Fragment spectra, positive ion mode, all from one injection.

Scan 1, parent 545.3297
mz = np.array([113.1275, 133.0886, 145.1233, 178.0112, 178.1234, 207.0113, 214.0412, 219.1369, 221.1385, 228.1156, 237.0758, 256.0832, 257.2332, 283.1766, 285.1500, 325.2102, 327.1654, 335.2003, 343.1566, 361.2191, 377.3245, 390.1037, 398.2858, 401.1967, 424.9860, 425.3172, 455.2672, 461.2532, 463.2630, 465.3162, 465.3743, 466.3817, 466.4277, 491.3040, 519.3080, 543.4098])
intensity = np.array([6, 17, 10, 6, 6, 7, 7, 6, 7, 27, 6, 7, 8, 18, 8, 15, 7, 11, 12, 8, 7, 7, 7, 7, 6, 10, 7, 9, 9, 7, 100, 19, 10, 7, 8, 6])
label = ["", "", "C8H17O2+", "", "", "", "", "C14H19O2+", "C10H21O5+", "", "C12H13O5+", "", "", "C12H27O7+", "", "", "C13H27O9+", "", "C13H27O10+", "", "C21H45O5+ (loss of C4H8O5S)", "", "", "", "", "", "C21H43O8S+ (loss of C4H10O2)", "C23H41O7S+ (loss of C2H12O3)", "", "", "C25H53O7+ (loss of SO3)", "", "", "C25H47O7S+ (loss of 3 H2O)", "", ""]
-> C25H53O10S+; most likely C25H52O10S as [M+H]+. No structure assigned. A better scan would help confirm this. Observed at 374 s.
Structure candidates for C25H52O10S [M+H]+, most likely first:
  CCCCCCCCCCCCCOCCOCCOCCOCCOCCOCCOS(=O)(=O)O, p=0.39
  something else, p=0.61

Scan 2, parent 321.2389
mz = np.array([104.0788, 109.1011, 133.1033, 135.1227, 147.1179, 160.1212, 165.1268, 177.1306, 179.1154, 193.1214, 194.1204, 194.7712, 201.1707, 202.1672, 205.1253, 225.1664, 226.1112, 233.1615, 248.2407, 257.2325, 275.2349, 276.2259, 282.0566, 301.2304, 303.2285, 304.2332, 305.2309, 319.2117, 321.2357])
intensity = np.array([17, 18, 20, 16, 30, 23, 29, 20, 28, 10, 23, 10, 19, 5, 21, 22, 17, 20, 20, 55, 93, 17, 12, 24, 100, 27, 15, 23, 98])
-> Mass differences fit H2O to 303.2285, CH2O2 to 275.2349. Candidate ion formulas, none certain: C15H33N2O5+ (65% of fragment height). Top candidate: [M+H]+ of C15H32N2O5. Under C15H33N2O5+: fragment formulas: 303.2285 C15H31N2O4+, 275.2349 C14H31N2O3+, 193.1214 C12H17O2+, 165.1268 C11H17O+, 147.1179 C11H15+, 109.1011 C8H13+. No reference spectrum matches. Observed at 376 s.

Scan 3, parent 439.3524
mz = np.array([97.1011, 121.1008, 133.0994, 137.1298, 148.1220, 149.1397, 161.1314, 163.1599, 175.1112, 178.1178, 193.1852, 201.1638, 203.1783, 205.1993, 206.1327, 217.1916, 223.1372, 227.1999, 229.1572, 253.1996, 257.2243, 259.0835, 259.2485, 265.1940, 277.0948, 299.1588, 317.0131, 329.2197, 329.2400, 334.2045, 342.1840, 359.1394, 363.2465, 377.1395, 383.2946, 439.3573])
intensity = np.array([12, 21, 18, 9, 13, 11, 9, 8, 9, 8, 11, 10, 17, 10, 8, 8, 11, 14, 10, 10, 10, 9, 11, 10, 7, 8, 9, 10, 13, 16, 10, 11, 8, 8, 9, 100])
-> Tentative composition C30H47O2+. A better scan would help confirm this. Observed at 376 s.

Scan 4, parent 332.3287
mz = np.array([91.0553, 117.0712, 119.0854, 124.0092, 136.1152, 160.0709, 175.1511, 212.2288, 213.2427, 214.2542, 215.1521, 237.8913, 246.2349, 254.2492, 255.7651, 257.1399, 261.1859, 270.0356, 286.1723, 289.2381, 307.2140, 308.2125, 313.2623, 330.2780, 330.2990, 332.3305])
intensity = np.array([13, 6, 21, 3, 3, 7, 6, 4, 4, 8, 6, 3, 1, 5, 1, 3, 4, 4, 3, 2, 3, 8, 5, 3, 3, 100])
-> Tentative composition C23H42N+. A better scan would help confirm this. Observed at 376 s.

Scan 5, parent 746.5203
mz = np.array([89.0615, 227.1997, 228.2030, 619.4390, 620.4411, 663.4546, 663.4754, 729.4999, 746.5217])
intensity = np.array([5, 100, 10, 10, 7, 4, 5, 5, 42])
label = ["", "C14H27O2+", "", "C33H63O10+ (loss of C3H13NO4)", "", "", "", "C36H73O14+ (loss of NH3)", "C36H76NO14+ (precursor)"]
-> [M+NH4]+ of C36H72O14; a weak lead is CCCCCCCCCCCC(=O)OCCOCCOCCOCCOCCOCCOCCOCCOCCOCCOCCOCCO or something close to it. Class: Fatty Acyls. Observed at 378 s.
Structure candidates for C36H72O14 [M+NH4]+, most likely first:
  CCCCCCCCCCCC(=O)OCCOCCOCCOCCOCCOCCOCCOCCOCCOCCOCCOCCO, p=0.67
  something else, p=0.33

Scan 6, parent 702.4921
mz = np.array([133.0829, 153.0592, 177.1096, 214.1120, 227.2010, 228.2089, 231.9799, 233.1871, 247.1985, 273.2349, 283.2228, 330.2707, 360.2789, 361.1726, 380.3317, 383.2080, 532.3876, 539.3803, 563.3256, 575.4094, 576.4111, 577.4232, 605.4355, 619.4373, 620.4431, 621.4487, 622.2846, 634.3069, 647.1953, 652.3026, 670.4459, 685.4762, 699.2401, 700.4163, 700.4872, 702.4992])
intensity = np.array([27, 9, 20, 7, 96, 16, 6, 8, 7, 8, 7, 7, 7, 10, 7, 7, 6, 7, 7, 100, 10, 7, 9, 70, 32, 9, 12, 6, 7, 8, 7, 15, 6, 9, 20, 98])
label = ["", "", "", "", "C14H27O2+", "", "", "C16H25O+", "", "", "", "", "", "", "C27H42N+", "C20H31O7+", "", "C27H55O10+ (loss of C7H17NO3)", "", "C31H59O9+ (loss of C3H13NO4)", "", "", "", "C33H63O10+ (loss of CH9NO3)", "", "", "", "", "", "", "", "C34H69O13+ (loss of NH3)", "", "", "", "C34H72NO13+ (precursor)"]
-> Tentative composition C34H72NO13+. A better scan would help confirm this. Observed at 379 s.

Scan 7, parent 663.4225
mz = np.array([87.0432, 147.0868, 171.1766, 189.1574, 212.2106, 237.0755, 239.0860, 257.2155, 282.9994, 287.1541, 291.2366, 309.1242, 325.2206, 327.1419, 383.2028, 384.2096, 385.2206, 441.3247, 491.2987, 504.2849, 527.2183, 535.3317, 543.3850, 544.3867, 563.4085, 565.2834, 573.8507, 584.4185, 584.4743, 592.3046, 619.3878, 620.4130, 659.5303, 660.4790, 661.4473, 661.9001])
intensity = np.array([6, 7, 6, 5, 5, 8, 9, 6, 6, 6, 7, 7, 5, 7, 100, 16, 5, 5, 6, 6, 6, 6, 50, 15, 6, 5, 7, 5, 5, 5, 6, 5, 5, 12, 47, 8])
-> Tentative composition C32H64NaO12+. Another ion of the same compound would help confirm this. Observed at 380 s.

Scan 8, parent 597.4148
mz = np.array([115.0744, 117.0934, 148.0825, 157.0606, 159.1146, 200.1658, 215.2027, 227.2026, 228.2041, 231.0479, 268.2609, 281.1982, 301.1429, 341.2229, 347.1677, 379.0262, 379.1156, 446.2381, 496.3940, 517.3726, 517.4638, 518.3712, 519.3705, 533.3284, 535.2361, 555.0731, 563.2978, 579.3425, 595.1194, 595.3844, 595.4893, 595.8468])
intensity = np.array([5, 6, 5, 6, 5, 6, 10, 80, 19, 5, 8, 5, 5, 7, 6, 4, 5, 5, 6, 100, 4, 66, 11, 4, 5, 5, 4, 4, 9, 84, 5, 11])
label = ["C6H11O2+", "", "", "", "", "", "C13H27O2+", "C14H27O2+", "", "C9H11O7+", "", "C13H29O6+", "C18H21O4+", "", "", "", "", "", "", "C28H53O8+ (loss of C2H8O3)", "", "", "", "", "", "", "", "", "", "", "", ""]
-> C30H61O11+; most likely C30H60O11 as [M+H]+. No structure assigned. A better scan would help confirm this. Observed at 381 s.
Structure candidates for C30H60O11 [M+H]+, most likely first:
  CCCCCCCCCCCC(=O)OCCOCCOCCOCCOCCOCCOCCOCCOCCO, p=0.40
  something else, p=0.60

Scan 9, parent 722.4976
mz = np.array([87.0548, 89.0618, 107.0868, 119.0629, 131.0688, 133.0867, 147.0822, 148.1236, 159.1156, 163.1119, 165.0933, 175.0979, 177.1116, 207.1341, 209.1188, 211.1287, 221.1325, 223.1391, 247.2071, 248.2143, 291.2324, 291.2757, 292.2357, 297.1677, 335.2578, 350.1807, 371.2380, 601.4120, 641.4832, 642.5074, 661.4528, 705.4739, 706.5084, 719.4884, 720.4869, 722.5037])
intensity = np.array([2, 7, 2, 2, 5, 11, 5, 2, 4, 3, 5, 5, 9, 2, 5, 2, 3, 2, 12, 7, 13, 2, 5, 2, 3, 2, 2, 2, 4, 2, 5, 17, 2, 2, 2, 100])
label = ["", "", "C8H11+", "", "C6H11O3+", "C6H13O3+", "", "", "C12H15+", "C11H15O+", "", "C8H15O4+", "C8H17O4+", "", "C12H17O3+", "", "C17H17+", "", "C17H27O+", "", "C19H31O2+", "", "", "C16H25O5+", "C21H35O3+", "C15H28NO8+", "", "C29H61O12+ (loss of C8H11N)", "C33H69O11+ (loss of C4H3NO)", "", "C35H65O11+ (loss of C2H7NO)", "C37H69O12+ (loss of NH3)", "", "", "", "C37H72NO12+ (precursor)"]
-> [M+NH4]+ of C37H68O12; a weak lead is CCCCCCCCCc1ccc(OCCOCCOCCOCCOCCOCCOCCOCCOCCOCCOCCO)cc1 or something close to it. Observed at 387 s.
Structure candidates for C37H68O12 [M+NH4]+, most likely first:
  CCCCCCCCCc1ccc(OCCOCCOCCOCCOCCOCCOCCOCCOCCOCCOCCO)cc1, p=0.26
  CCCCCCC(C)(C)c1ccc(OCCOCCOCCOCCOCCOCCOCCOCCOCCOCCOCCO)cc1, p=0.14
  CCC(C)CCC(CC)c1ccc(OCCOCCOCCOCCOCCOCCOCCOCCOCCOCCOCCO)cc1, p=0.03
  something else, p=0.57

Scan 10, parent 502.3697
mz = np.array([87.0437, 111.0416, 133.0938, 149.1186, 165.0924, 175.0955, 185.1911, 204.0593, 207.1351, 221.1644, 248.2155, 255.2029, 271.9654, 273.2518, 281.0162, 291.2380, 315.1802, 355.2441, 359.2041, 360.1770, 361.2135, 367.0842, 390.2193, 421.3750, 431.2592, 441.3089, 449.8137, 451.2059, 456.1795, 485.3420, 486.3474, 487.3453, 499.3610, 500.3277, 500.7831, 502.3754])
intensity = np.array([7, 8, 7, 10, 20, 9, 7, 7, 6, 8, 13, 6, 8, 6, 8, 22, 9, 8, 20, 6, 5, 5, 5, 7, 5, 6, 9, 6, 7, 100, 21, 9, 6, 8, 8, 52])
label = ["C4H7O2+", "", "", "C7H17O3+", "C10H13O2+", "C8H15O4+", "C12H25O+", "", "", "", "", "", "", "", "", "", "C16H27O6+ (loss of C11H25NO)", "C20H35O5+ (loss of C7H17NO2)", "C18H31O7+ (loss of C9H21N)", "", "", "", "", "", "", "", "", "", "", "C27H49O7+ (loss of NH3)", "", "", "", "", "", "C27H52NO7+ (precursor)"]
-> Tentative composition C27H52NO7+. A better scan would help confirm this. Observed at 393 s.

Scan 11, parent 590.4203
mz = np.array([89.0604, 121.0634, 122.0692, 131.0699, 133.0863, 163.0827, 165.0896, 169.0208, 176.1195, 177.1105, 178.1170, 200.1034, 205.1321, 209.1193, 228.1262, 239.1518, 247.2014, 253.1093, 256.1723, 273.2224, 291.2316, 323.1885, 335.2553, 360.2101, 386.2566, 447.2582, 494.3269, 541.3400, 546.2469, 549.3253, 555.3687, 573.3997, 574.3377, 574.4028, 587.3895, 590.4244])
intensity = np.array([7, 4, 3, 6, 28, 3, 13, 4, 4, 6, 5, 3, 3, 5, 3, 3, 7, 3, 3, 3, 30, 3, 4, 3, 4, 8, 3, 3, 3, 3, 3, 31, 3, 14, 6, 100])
label = ["", "C8H9O+", "", "C6H11O3+", "", "", "C10H13O2+", "", "", "", "", "", "", "", "", "", "", "", "C17H22NO+", "C19H29O+", "C19H31O2+", "", "", "", "C20H36NO6+", "C22H39O9+ (loss of C9H21N)", "C24H48NO9+ (loss of C7H12)", "", "", "", "", "C31H57O9+ (loss of NH3)", "", "", "", "C31H60NO9+ (precursor)"]
-> [M+NH4]+ of C31H56O9, probably CCCCCCCCCc1ccc(OCCOCCOCCOCCOCCOCCOCCOCCO)cc1. Observed at 393 s.
Structure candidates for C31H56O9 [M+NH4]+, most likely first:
  CCCCCCCCCc1ccc(OCCOCCOCCOCCOCCOCCOCCOCCO)cc1, p=0.71
  something else, p=0.29

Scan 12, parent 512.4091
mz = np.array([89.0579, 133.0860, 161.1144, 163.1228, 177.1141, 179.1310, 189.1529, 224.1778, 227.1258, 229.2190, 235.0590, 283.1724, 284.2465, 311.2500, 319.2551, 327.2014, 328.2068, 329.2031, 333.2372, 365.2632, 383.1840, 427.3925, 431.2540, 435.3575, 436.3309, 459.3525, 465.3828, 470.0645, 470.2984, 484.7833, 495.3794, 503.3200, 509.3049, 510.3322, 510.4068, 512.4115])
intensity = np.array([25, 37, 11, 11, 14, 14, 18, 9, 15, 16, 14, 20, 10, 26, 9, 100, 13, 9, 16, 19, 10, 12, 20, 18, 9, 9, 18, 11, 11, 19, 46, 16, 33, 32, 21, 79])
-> Tentative composition C33H54NO3+. Some main peaks are unassigned, so the spectrum may be mixed. Observed at 395 s.

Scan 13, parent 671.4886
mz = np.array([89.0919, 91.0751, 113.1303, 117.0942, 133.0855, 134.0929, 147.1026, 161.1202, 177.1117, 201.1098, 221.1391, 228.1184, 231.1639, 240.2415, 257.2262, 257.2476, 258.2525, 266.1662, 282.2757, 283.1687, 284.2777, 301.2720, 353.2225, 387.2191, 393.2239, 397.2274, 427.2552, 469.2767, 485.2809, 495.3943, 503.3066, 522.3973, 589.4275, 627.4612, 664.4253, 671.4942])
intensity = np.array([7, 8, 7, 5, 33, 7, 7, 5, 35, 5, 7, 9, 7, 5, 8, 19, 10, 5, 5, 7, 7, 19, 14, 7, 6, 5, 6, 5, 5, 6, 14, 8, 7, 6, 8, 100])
label = ["", "C4H11O2+", "", "", "C6H13O3+", "", "C7H15O3+", "", "C8H17O4+", "C10H17O4+", "C10H21O5+", "", "", "", "C19H29+", "C16H33O2+", "", "", "", "C19H23O2+", "", "C18H37O3+", "", "C16H35O10+", "", "", "C19H39O10+", "", "", "C26H55O8+ (loss of C8H16O4)", "C22H47O12+ (loss of C12H24)", "", "C32H61O9+ (loss of C2H10O3)", "C32H67O11+ (loss of C2H4O)", "", "C34H71O12+ (precursor)"]
-> Tentative composition C34H71O12+. Observed at 396 s.
Structure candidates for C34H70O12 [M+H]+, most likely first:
  CCCCCCCCCCCCOCCOCCOCCOCCOCCOCCOCCOCCOCCOCCOCCO, p=0.39
  something else, p=0.61

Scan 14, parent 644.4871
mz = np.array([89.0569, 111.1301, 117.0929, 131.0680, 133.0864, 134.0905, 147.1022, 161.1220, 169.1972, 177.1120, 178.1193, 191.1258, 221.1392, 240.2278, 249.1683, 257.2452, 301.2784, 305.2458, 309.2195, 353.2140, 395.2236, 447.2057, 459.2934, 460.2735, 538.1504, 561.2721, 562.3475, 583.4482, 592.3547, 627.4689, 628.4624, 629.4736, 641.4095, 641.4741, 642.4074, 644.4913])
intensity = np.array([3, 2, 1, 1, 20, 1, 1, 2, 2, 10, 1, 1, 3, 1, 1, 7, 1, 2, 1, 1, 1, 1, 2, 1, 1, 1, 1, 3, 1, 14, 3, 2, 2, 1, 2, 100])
label = ["", "", "", "", "C6H13O3+", "", "C7H15O3+", "", "", "C8H17O4+", "", "C9H19O4+", "C10H21O5+", "", "C12H25O5+", "C16H33O2+", "", "C20H33O2+", "C22H29O+", "", "", "", "", "C19H42NO11+ (loss of C13H28)", "", "", "", "", "", "C32H67O11+ (loss of NH3)", "C31H66NO11+ (loss of CH4)", "", "", "", "", "C32H70NO11+ (precursor)"]
-> C32H70NO11+; most likely C32H66O11 as [M+NH4]+. No structure assigned. A better scan would help confirm this. Observed at 397 s.
Structure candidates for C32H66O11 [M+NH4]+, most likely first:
  CCCCCCCCCCCCOCCOCCOCCOCCOCCOCCOCCOCCOCCOCCO, p=0.28
  CCCCCCCCCCCCC(O)COCCOCCOCCOCCOCCOCCOCCOCCOCCO, p=0.03
  something else, p=0.69

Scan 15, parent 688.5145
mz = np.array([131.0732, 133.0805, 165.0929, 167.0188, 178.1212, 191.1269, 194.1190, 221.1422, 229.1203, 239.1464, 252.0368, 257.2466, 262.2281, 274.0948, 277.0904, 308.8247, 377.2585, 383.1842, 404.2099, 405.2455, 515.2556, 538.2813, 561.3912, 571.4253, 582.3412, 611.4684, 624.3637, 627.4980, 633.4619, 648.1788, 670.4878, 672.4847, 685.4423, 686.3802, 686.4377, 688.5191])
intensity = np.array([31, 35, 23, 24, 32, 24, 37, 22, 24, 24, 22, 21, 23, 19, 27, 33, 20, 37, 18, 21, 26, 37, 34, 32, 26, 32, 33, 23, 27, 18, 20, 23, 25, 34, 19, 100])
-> Tentative composition C34H74NO12+. A better scan would help confirm this. Observed at 398 s.

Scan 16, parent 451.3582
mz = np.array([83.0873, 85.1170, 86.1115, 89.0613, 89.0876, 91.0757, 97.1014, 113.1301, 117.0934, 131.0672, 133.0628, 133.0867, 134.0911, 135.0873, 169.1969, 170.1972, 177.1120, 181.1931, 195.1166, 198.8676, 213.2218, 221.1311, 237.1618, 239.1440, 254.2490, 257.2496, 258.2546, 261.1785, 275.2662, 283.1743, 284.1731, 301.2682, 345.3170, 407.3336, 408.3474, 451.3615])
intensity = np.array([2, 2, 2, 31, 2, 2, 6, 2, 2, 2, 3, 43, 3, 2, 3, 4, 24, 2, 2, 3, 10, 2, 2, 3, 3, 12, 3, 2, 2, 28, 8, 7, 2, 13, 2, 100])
label = ["C6H11+", "", "", "", "", "C4H11O2+", "C7H13+", "", "", "", "C9H9O+", "", "", "", "C12H25+", "", "", "C13H25+", "", "", "C14H29O+", "", "", "", "", "C16H33O2+ (loss of C8H18O5)", "", "", "", "C12H27O7+ (loss of C12H24)", "", "", "", "C22H47O6+ (loss of C2H4O)", "", "C24H51O7+ (precursor)"]
-> C24H51O7+; most likely C24H50O7 as [M+H]+. No structure assigned. A better scan would help confirm this. Observed at 401 s.
Structure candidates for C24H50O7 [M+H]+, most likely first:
  Hexaethylene glycol monododecyl ether, CCCCCCCCCCCCOCCOCCOCCOCCOCCOCCO, p=0.27
  CCCCCCCOCCOCCOCCOCCOCCOCCOCCCCC, p=0.07
  CCCCCCCCOCCOCCOCCOCCOCCOCCCCCCO, p=0.04
  CCCCCCCCOCCOCCOCCOCCOCCOCCOCCCC, p=0.03
  CCCCCCOCCOCCOCCOCCOCCOCCOCCCCCC, p=0.03
  something else, p=0.56

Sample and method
Acquired on: maXis
Preparation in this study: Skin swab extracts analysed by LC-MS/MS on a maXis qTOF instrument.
Run type: pooled QC
Project: skin swabs
Repository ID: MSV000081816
